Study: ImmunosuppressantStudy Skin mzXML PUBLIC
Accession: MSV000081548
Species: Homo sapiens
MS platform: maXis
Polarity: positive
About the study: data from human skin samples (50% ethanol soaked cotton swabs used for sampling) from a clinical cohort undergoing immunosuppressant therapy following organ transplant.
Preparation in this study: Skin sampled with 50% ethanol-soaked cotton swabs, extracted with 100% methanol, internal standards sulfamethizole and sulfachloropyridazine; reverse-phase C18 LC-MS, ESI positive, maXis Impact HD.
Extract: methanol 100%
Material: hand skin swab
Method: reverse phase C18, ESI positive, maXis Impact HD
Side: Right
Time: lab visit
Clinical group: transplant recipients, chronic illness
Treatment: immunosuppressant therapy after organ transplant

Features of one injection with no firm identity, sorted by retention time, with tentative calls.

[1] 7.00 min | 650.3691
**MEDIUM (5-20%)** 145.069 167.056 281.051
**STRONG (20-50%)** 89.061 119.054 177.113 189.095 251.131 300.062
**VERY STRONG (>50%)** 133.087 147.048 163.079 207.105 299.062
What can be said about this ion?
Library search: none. No confident formula.

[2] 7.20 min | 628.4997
**MEDIUM (5-20%)** 113.133 [C8H17+] 134.091 178.117 197.229 221.139 239.153 [C13H21NO3+•] 241.251 285.279 [C18H37O2+] 611.476 [C32H67O10+] 612.486 628.496 [precursor]
**STRONG (20-50%)** 89.061
**VERY STRONG (>50%)** 133.086 177.113
Best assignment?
Likely formula C32H66O10 ([M+NH4]+, ion C32H70NO10+). Class: Organooxygen compounds.
Structure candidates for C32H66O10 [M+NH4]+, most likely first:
  CCCCCCCCCCCCCCOCCOCCOCCOCCOCCOCCOCCOCCOCCO 0.30
  other 0.70

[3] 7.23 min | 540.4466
**MEDIUM (5-20%)** 90.066 117.091 [C6H13O2+] 195.124 221.140 239.148 [C10H23O6+] 241.251 283.174 [C12H27O7+] 285.276 435.371
**STRONG (20-50%)** 327.201 [C14H31O8+] 523.419 [C28H59O8+]
**VERY STRONG (>50%)** 89.061 133.086 177.113
Annotation?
Tentatively CCCCCCCCCCCCCCOCCOCCOCCOCCOCCOCCOCCO or a related isomer (C28H58O8, [M+NH4]+).
Structure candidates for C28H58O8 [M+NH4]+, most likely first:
  CCCCCCCCCCCCCCOCCOCCOCCOCCOCCOCCOCCO 0.50
  other 0.50

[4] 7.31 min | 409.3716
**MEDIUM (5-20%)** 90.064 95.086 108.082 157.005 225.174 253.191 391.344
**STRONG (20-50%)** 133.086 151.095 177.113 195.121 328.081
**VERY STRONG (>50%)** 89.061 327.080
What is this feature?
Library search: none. No confident formula. Fragments with one fitting formula: 95.086 C7H11+.

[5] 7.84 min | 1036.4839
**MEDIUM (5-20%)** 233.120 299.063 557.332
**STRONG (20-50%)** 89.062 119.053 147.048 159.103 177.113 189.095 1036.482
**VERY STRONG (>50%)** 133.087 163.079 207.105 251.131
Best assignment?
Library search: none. No confident formula.

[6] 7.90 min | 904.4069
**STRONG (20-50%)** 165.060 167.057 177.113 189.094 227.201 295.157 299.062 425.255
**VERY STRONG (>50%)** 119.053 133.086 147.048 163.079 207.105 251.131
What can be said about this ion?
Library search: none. No confident formula.

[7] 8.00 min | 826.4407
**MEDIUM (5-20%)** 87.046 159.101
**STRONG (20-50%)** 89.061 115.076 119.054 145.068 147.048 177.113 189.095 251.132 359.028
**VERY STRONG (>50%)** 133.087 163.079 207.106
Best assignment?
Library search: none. No confident formula. Fragments with one fitting formula: 115.076 C6H11O2+.

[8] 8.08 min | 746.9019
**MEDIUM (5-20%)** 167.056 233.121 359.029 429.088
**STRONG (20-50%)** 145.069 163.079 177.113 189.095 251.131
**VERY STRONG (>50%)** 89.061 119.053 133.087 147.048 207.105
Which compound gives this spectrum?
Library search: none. No confident formula.

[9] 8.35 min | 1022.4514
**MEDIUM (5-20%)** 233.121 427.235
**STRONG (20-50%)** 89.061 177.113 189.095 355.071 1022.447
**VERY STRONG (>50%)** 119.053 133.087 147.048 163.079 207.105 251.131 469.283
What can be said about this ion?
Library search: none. No confident formula.

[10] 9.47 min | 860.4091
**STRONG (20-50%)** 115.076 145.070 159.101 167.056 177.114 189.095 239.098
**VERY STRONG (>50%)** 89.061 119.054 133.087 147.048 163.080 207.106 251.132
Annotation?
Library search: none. No confident formula. Fragments with one fitting formula: 115.076 C6H11O2+.

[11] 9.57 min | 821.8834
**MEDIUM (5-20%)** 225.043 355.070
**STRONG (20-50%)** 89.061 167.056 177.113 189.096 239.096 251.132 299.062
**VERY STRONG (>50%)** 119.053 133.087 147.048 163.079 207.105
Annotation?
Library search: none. No confident formula.

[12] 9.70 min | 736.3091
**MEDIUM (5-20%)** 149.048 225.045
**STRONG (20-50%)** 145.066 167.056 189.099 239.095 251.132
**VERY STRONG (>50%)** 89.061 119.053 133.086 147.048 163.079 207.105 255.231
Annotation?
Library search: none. No confident formula. Fragments with one fitting formula: 89.061 C4H9O2+. Commonly read as 89.061 (polyethylene glycol unit), though other structures fit.

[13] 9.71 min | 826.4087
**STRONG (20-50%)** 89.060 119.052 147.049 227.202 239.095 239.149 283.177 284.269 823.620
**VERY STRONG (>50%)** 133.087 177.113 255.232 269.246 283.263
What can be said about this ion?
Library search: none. No confident formula. Fragments with one fitting formula: 89.060 C4H9O2+. Commonly read as 89.060 (polyethylene glycol unit), though other structures fit.

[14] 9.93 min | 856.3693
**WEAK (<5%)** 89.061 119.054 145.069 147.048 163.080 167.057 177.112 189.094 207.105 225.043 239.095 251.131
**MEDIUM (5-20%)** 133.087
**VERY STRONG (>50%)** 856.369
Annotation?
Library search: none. No confident formula.
